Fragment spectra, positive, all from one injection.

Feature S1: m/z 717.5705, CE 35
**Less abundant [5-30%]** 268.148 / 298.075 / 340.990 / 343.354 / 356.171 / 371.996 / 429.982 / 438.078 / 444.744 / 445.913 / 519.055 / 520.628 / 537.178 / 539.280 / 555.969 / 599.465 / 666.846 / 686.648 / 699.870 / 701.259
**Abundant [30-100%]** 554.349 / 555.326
Ion formula probably C40H78NO9+. The selected precursor is its M+1 isotope peak. Eluted at 2918 s.

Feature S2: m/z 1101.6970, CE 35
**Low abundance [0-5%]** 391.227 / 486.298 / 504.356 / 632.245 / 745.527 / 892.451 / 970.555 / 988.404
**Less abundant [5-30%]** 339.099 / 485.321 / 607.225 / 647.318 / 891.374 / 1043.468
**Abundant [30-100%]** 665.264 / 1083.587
Tentatively Aureobasidin A, CCC(C)C1NC(=O)C2CCCN2C(=O)C(Cc2ccccc2)N(C)C(=O)C(Cc2ccccc2)NC(=O)C(C(C)C)N(C)C(=O)C(C(C)CC)OC(=O)C(C(C)(C)O)N(C)C(=O)C(CC(C)C)NC(=O)C(C(C)C)N(C)C1=O or a related isomer (C60H92N8O11, [M+H]+). A better scan would help confirm this. Eluted at 2927 s.
Annotated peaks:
665.264 = C31H37N8O9+
Ranked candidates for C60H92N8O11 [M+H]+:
Aureobasidin A, CCC(C)C1NC(=O)C2CCCN2C(=O)C(Cc2ccccc2)N(C)C(=O)C(Cc2ccccc2)NC(=O)C(C(C)C)N(C)C(=O)C(C(C)CC)OC(=O)C(C(C)(C)O)N(C)C(=O)C(CC(C)C)NC(=O)C(C(C)C)N(C)C1=O 0.52
CCC(C)C1OC(=O)C(C(C)(C)O)N(C)C(=O)C(CC(C)C)NC(=O)C(C(C)C)N(C)C(=O)C(CC(C)C)NC(=O)C2CCCN2C(=O)C(Cc2ccccc2)N(C)C(=O)C(Cc2ccccc2)NC(=O)C(C(C)C)N(C)C1=O 0.09
CCC(C)C1NC(=O)C2CCCN2C(=O)C(Cc2ccccc2)N(C)C(=O)C(Cc2ccccc2)NC(=O)C(C(C)C)N(C)C(=O)C(C(C)CC)OC(=O)C(C(O)CC)N(C)C(=O)C(CC(C)C)NC(=O)C(C(C)C)N(C)C1=O 0.05
CCC(C)C1N=C(O)C2CCCN2C(=O)C(C(O)c2ccccc2)N(C)C(=O)C(Cc2ccccc2)N=C(O)C(C(C)C)N(C)C(=O)C(C(C)CC)OC(=O)C(C(C)C)N(C)C(=O)C(CC(C)C)N=C(O)C(C(C)C)N(C)C1=O 0.03
CCC(C)C1NC(=O)C2CCCN2C(=O)C(Cc2ccccc2)N(C)C(=O)C(Cc2ccccc2)NC(=O)C(C(C)C)N(C)C(=O)C(C(C)CC)OC(=O)C(C(C)CO)N(C)C(=O)C(CC(C)C)NC(=O)C(C(C)C)N(C)C1=O 0.03
other 0.28

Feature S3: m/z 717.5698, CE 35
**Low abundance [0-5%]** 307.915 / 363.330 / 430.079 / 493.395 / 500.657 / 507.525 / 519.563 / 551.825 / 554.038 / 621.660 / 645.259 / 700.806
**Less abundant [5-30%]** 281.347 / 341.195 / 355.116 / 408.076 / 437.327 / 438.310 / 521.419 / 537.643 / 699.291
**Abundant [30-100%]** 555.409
Tentatively the lipid HexCer 34:0;O4 (C40H79NO10, [M+H-H2O]+). The selected precursor is its M+1 isotope peak. Eluted at 2922 s.

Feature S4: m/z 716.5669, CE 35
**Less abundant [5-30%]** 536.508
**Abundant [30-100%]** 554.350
Ion formula probably C40H78NO9+. A better scan would help confirm this. Much of the strong signal is not assigned to this ion. Eluted at 2923 s.

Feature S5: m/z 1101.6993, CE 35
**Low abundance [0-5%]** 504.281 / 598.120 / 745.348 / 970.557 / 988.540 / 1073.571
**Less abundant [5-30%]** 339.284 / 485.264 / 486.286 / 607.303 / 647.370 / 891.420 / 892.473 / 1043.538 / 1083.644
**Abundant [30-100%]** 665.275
Tentatively Aureobasidin A, CCC(C)C1NC(=O)C2CCCN2C(=O)C(Cc2ccccc2)N(C)C(=O)C(Cc2ccccc2)NC(=O)C(C(C)C)N(C)C(=O)C(C(C)CC)OC(=O)C(C(C)(C)O)N(C)C(=O)C(CC(C)C)NC(=O)C(C(C)C)N(C)C1=O or a related isomer (C60H92N8O11, [M+H]+). Class: Peptidomimetics. A better scan would help confirm this. Eluted at 2929 s.
Ranked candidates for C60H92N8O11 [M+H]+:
Aureobasidin A, CCC(C)C1NC(=O)C2CCCN2C(=O)C(Cc2ccccc2)N(C)C(=O)C(Cc2ccccc2)NC(=O)C(C(C)C)N(C)C(=O)C(C(C)CC)OC(=O)C(C(C)(C)O)N(C)C(=O)C(CC(C)C)NC(=O)C(C(C)C)N(C)C1=O 0.52
CCC(C)C1OC(=O)C(C(C)(C)O)N(C)C(=O)C(CC(C)C)NC(=O)C(C(C)C)N(C)C(=O)C(CC(C)C)NC(=O)C2CCCN2C(=O)C(Cc2ccccc2)N(C)C(=O)C(Cc2ccccc2)NC(=O)C(C(C)C)N(C)C1=O 0.09
CCC(C)C1NC(=O)C2CCCN2C(=O)C(Cc2ccccc2)N(C)C(=O)C(Cc2ccccc2)NC(=O)C(C(C)C)N(C)C(=O)C(C(C)CC)OC(=O)C(C(O)CC)N(C)C(=O)C(CC(C)C)NC(=O)C(C(C)C)N(C)C1=O 0.05
CCC(C)C1N=C(O)C2CCCN2C(=O)C(C(O)c2ccccc2)N(C)C(=O)C(Cc2ccccc2)N=C(O)C(C(C)C)N(C)C(=O)C(C(C)CC)OC(=O)C(C(C)C)N(C)C(=O)C(CC(C)C)N=C(O)C(C(C)C)N(C)C1=O 0.03
CCC(C)C1NC(=O)C2CCCN2C(=O)C(Cc2ccccc2)N(C)C(=O)C(Cc2ccccc2)NC(=O)C(C(C)C)N(C)C(=O)C(C(C)CC)OC(=O)C(C(C)CO)N(C)C(=O)C(CC(C)C)NC(=O)C(C(C)C)N(C)C1=O 0.03
other 0.28

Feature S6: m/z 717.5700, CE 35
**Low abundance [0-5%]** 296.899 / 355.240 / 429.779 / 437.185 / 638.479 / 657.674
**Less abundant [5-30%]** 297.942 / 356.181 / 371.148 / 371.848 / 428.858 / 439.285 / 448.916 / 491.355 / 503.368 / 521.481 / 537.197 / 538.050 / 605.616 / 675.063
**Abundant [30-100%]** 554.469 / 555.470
Ion formula probably C40H78NO9+. The selected precursor is its M+1 isotope peak. Eluted at 2928 s.

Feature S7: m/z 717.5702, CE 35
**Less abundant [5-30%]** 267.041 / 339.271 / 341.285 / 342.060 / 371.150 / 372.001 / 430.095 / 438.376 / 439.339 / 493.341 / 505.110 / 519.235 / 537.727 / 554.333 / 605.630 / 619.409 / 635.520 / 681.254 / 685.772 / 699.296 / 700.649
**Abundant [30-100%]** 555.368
Ion formula probably C40H78NO9+. The selected precursor is its M+1 isotope peak. Eluted at 2923 s.

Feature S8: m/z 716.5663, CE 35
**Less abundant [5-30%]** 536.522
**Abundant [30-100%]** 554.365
Ion formula probably C40H78NO9+. A better scan would help confirm this. Much of the strong signal is not assigned to this ion. Eluted at 2925 s.

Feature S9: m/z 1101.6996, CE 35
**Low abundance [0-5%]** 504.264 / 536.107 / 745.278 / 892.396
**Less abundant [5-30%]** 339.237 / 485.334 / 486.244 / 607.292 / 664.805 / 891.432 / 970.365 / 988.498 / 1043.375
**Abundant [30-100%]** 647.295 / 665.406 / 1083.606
Tentatively Aureobasidin A, CCC(C)C1NC(=O)C2CCCN2C(=O)C(Cc2ccccc2)N(C)C(=O)C(Cc2ccccc2)NC(=O)C(C(C)C)N(C)C(=O)C(C(C)CC)OC(=O)C(C(C)(C)O)N(C)C(=O)C(CC(C)C)NC(=O)C(C(C)C)N(C)C1=O or a related isomer (C60H92N8O11, [M+H]+). A better scan would help confirm this. Eluted at 2915 s.
Ranked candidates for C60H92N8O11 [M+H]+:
Aureobasidin A, CCC(C)C1NC(=O)C2CCCN2C(=O)C(Cc2ccccc2)N(C)C(=O)C(Cc2ccccc2)NC(=O)C(C(C)C)N(C)C(=O)C(C(C)CC)OC(=O)C(C(C)(C)O)N(C)C(=O)C(CC(C)C)NC(=O)C(C(C)C)N(C)C1=O 0.52
CCC(C)C1OC(=O)C(C(C)(C)O)N(C)C(=O)C(CC(C)C)NC(=O)C(C(C)C)N(C)C(=O)C(CC(C)C)NC(=O)C2CCCN2C(=O)C(Cc2ccccc2)N(C)C(=O)C(Cc2ccccc2)NC(=O)C(C(C)C)N(C)C1=O 0.03
other 0.45

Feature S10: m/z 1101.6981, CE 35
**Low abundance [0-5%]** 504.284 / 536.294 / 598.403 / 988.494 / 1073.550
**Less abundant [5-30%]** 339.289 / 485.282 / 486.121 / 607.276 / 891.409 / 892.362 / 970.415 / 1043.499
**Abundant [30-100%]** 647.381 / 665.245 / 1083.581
Tentatively Aureobasidin A, CCC(C)C1NC(=O)C2CCCN2C(=O)C(Cc2ccccc2)N(C)C(=O)C(Cc2ccccc2)NC(=O)C(C(C)C)N(C)C(=O)C(C(C)CC)OC(=O)C(C(C)(C)O)N(C)C(=O)C(CC(C)C)NC(=O)C(C(C)C)N(C)C1=O or a related isomer (C60H92N8O11, [M+H]+). A better scan would help confirm this. Eluted at 2917 s.
Annotated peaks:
665.245 = C33H37N4O11+
Ranked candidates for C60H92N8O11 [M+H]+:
Aureobasidin A, CCC(C)C1NC(=O)C2CCCN2C(=O)C(Cc2ccccc2)N(C)C(=O)C(Cc2ccccc2)NC(=O)C(C(C)C)N(C)C(=O)C(C(C)CC)OC(=O)C(C(C)(C)O)N(C)C(=O)C(CC(C)C)NC(=O)C(C(C)C)N(C)C1=O 0.52
CCC(C)C1OC(=O)C(C(C)(C)O)N(C)C(=O)C(CC(C)C)NC(=O)C(C(C)C)N(C)C(=O)C(CC(C)C)NC(=O)C2CCCN2C(=O)C(Cc2ccccc2)N(C)C(=O)C(Cc2ccccc2)NC(=O)C(C(C)C)N(C)C1=O 0.03
other 0.45

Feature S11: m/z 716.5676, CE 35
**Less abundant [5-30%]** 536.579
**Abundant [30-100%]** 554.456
Ion formula probably C40H78NO9+. A better scan would help confirm this. Eluted at 2916 s.
Annotated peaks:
536.579 = C36H74NO+

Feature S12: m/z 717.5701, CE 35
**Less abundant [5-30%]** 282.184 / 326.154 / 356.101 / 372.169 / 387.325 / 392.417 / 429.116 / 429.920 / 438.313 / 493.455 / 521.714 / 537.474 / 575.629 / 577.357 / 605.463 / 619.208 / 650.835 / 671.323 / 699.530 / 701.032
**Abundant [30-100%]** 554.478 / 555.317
Ion formula probably C40H78NO9+. The selected precursor is its M+1 isotope peak. Eluted at 2916 s.

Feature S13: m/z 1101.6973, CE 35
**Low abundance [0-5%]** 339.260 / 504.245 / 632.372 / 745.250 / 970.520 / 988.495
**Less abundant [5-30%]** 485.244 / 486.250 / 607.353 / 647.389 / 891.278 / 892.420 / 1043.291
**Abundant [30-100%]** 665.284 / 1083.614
Tentatively Aureobasidin A, CCC(C)C1NC(=O)C2CCCN2C(=O)C(Cc2ccccc2)N(C)C(=O)C(Cc2ccccc2)NC(=O)C(C(C)C)N(C)C(=O)C(C(C)CC)OC(=O)C(C(C)(C)O)N(C)C(=O)C(CC(C)C)NC(=O)C(C(C)C)N(C)C1=O or a related isomer (C60H92N8O11, [M+H]+). A better scan would help confirm this. Eluted at 2920 s.
Ranked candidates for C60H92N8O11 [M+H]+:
Aureobasidin A, CCC(C)C1NC(=O)C2CCCN2C(=O)C(Cc2ccccc2)N(C)C(=O)C(Cc2ccccc2)NC(=O)C(C(C)C)N(C)C(=O)C(C(C)CC)OC(=O)C(C(C)(C)O)N(C)C(=O)C(CC(C)C)NC(=O)C(C(C)C)N(C)C1=O 0.52
CCC(C)C1OC(=O)C(C(C)(C)O)N(C)C(=O)C(CC(C)C)NC(=O)C(C(C)C)N(C)C(=O)C(CC(C)C)NC(=O)C2CCCN2C(=O)C(Cc2ccccc2)N(C)C(=O)C(Cc2ccccc2)NC(=O)C(C(C)C)N(C)C1=O 0.03
other 0.45

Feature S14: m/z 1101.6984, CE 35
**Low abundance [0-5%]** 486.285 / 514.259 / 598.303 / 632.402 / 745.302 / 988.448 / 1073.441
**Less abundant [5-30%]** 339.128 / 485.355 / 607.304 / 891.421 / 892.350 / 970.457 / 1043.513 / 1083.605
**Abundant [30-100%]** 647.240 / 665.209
Tentatively Aureobasidin A, CCC(C)C1NC(=O)C2CCCN2C(=O)C(Cc2ccccc2)N(C)C(=O)C(Cc2ccccc2)NC(=O)C(C(C)C)N(C)C(=O)C(C(C)CC)OC(=O)C(C(C)(C)O)N(C)C(=O)C(CC(C)C)NC(=O)C(C(C)C)N(C)C1=O or a related isomer (C60H92N8O11, [M+H]+). A better scan would help confirm this. Eluted at 2924 s.
Ranked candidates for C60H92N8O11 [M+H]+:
Aureobasidin A, CCC(C)C1NC(=O)C2CCCN2C(=O)C(Cc2ccccc2)N(C)C(=O)C(Cc2ccccc2)NC(=O)C(C(C)C)N(C)C(=O)C(C(C)CC)OC(=O)C(C(C)(C)O)N(C)C(=O)C(CC(C)C)NC(=O)C(C(C)C)N(C)C1=O 0.52
CCC(C)C1OC(=O)C(C(C)(C)O)N(C)C(=O)C(CC(C)C)NC(=O)C(C(C)C)N(C)C(=O)C(CC(C)C)NC(=O)C2CCCN2C(=O)C(Cc2ccccc2)N(C)C(=O)C(Cc2ccccc2)NC(=O)C(C(C)C)N(C)C1=O 0.09
CCC(C)C1NC(=O)C2CCCN2C(=O)C(Cc2ccccc2)N(C)C(=O)C(Cc2ccccc2)NC(=O)C(C(C)C)N(C)C(=O)C(C(C)CC)OC(=O)C(C(O)CC)N(C)C(=O)C(CC(C)C)NC(=O)C(C(C)C)N(C)C1=O 0.05
CCC(C)C1N=C(O)C2CCCN2C(=O)C(C(O)c2ccccc2)N(C)C(=O)C(Cc2ccccc2)N=C(O)C(C(C)C)N(C)C(=O)C(C(C)CC)OC(=O)C(C(C)C)N(C)C(=O)C(CC(C)C)N=C(O)C(C(C)C)N(C)C1=O 0.03
CCC(C)C1NC(=O)C2CCCN2C(=O)C(Cc2ccccc2)N(C)C(=O)C(Cc2ccccc2)NC(=O)C(C(C)C)N(C)C(=O)C(C(C)CC)OC(=O)C(C(C)CO)N(C)C(=O)C(CC(C)C)NC(=O)C(C(C)C)N(C)C1=O 0.03
other 0.28

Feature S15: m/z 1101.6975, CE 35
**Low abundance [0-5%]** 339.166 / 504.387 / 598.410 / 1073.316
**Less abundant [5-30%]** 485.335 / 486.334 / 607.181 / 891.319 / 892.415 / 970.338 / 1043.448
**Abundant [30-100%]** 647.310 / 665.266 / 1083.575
Tentatively Aureobasidin A, CCC(C)C1NC(=O)C2CCCN2C(=O)C(Cc2ccccc2)N(C)C(=O)C(Cc2ccccc2)NC(=O)C(C(C)C)N(C)C(=O)C(C(C)CC)OC(=O)C(C(C)(C)O)N(C)C(=O)C(CC(C)C)NC(=O)C(C(C)C)N(C)C1=O or a related isomer (C60H92N8O11, [M+H]+). Eluted at 2926 s.
Annotated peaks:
607.181 = C28H27N6O10+
Ranked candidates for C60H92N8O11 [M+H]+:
Aureobasidin A, CCC(C)C1NC(=O)C2CCCN2C(=O)C(Cc2ccccc2)N(C)C(=O)C(Cc2ccccc2)NC(=O)C(C(C)C)N(C)C(=O)C(C(C)CC)OC(=O)C(C(C)(C)O)N(C)C(=O)C(CC(C)C)NC(=O)C(C(C)C)N(C)C1=O 0.51
other 0.49

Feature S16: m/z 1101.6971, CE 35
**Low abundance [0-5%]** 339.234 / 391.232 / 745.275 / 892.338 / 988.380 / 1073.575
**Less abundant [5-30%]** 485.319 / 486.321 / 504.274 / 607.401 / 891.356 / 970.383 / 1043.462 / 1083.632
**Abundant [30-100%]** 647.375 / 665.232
Tentatively Aureobasidin A, CCC(C)C1NC(=O)C2CCCN2C(=O)C(Cc2ccccc2)N(C)C(=O)C(Cc2ccccc2)NC(=O)C(C(C)C)N(C)C(=O)C(C(C)CC)OC(=O)C(C(C)(C)O)N(C)C(=O)C(CC(C)C)NC(=O)C(C(C)C)N(C)C1=O or a related isomer (C60H92N8O11, [M+H]+). Eluted at 2919 s.
Annotated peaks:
665.232 = C30H33N8O10+
Ranked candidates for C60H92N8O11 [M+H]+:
Aureobasidin A, CCC(C)C1NC(=O)C2CCCN2C(=O)C(Cc2ccccc2)N(C)C(=O)C(Cc2ccccc2)NC(=O)C(C(C)C)N(C)C(=O)C(C(C)CC)OC(=O)C(C(C)(C)O)N(C)C(=O)C(CC(C)C)NC(=O)C(C(C)C)N(C)C1=O 0.56
CCC(C)C1OC(=O)C(C(C)(C)O)N(C)C(=O)C(CC(C)C)NC(=O)C(C(C)C)N(C)C(=O)C(CC(C)C)NC(=O)C2CCCN2C(=O)C(Cc2ccccc2)N(C)C(=O)C(Cc2ccccc2)NC(=O)C(C(C)C)N(C)C1=O 0.05
CCC(C)C1NC(=O)C2CCCN2C(=O)C(Cc2ccccc2)N(C)C(=O)C(Cc2ccccc2)NC(=O)C(C(C)C)N(C)C(=O)C(C(C)CC)OC(=O)C(C(O)CC)N(C)C(=O)C(CC(C)C)NC(=O)C(C(C)C)N(C)C1=O 0.04
other 0.35

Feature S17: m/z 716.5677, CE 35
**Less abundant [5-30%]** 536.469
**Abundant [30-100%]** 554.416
Ion formula probably C40H78NO9+. A better scan would help confirm this. Eluted at 2917 s.
Annotated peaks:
536.469 = C33H62NO4+

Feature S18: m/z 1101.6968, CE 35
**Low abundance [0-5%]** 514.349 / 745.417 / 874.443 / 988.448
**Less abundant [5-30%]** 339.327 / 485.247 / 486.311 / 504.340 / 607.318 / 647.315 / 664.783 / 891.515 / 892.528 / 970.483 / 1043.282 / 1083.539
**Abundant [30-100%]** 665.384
Tentatively Aureobasidin A, CCC(C)C1NC(=O)C2CCCN2C(=O)C(Cc2ccccc2)N(C)C(=O)C(Cc2ccccc2)NC(=O)C(C(C)C)N(C)C(=O)C(C(C)CC)OC(=O)C(C(C)(C)O)N(C)C(=O)C(CC(C)C)NC(=O)C(C(C)C)N(C)C1=O or a related isomer (C60H92N8O11, [M+H]+). Eluted at 2922 s.
Annotated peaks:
339.327 = C22H43O2+
Ranked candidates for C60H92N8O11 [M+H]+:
Aureobasidin A, CCC(C)C1NC(=O)C2CCCN2C(=O)C(Cc2ccccc2)N(C)C(=O)C(Cc2ccccc2)NC(=O)C(C(C)C)N(C)C(=O)C(C(C)CC)OC(=O)C(C(C)(C)O)N(C)C(=O)C(CC(C)C)NC(=O)C(C(C)C)N(C)C1=O 0.56
CCC(C)C1OC(=O)C(C(C)(C)O)N(C)C(=O)C(CC(C)C)NC(=O)C(C(C)C)N(C)C(=O)C(CC(C)C)NC(=O)C2CCCN2C(=O)C(Cc2ccccc2)N(C)C(=O)C(Cc2ccccc2)NC(=O)C(C(C)C)N(C)C1=O 0.11
CCC(C)C1NC(=O)C2CCCN2C(=O)C(Cc2ccccc2)N(C)C(=O)C(Cc2ccccc2)NC(=O)C(C(C)C)N(C)C(=O)C(C(C)CC)OC(=O)C(C(O)CC)N(C)C(=O)C(CC(C)C)NC(=O)C(C(C)C)N(C)C1=O 0.06
CCC(C)C1N=C(O)C2CCCN2C(=O)C(C(O)c2ccccc2)N(C)C(=O)C(Cc2ccccc2)N=C(O)C(C(C)C)N(C)C(=O)C(C(C)CC)OC(=O)C(C(C)C)N(C)C(=O)C(CC(C)C)N=C(O)C(C(C)C)N(C)C1=O 0.04
CCC(C)C1NC(=O)C2CCCN2C(=O)C(Cc2ccccc2)N(C)C(=O)C(Cc2ccccc2)NC(=O)C(C(C)C)N(C)C(=O)C(C(C)CC)OC(=O)C(C(C)CO)N(C)C(=O)C(CC(C)C)NC(=O)C(C(C)C)N(C)C1=O 0.03
other 0.20

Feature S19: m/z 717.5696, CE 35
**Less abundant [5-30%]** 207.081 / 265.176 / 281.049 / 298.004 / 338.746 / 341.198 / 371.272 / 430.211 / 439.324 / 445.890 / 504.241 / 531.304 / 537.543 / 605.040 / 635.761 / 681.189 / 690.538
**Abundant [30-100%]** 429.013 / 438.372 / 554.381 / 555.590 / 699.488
Ion formula probably C40H78NO9+. The selected precursor is its M+1 isotope peak. Eluted at 2927 s.

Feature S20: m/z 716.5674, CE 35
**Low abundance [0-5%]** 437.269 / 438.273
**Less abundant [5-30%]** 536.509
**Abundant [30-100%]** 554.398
Ion formula probably C40H78NO9+. A better scan would help confirm this. Much of the strong signal is not assigned to this ion. Eluted at 2921 s.

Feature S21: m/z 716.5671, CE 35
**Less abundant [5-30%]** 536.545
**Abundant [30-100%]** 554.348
Ion formula probably C40H78NO9+. A better scan would help confirm this. Much of the strong signal is not assigned to this ion. Eluted at 2928 s.

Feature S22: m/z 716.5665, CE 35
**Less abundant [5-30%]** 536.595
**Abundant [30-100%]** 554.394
Ion formula probably C40H78NO9+. A better scan would help confirm this. Much of the strong signal is not assigned to this ion. Eluted at 2930 s.

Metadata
Organism listed for the study: Brassica oleracea var. capitata
Instrument: LTQ-FT (Thermo Fisher Scientific)
This injection: organism: Brassica oleracea var. capitata; cultivar: T-767; tissue: leaf
Title: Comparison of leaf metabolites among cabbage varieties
